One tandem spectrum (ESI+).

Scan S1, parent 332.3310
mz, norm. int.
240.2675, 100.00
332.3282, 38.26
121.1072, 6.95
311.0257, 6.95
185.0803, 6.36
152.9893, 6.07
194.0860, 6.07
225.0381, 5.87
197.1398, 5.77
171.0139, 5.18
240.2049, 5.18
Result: The ion is C23H42N+. A better scan would help confirm this. It comes off at 390 s.

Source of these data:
Organism listed for the study: Coral
Mass spectrometer: Q Exactive
Dataset: Coral Organelles
MassIVE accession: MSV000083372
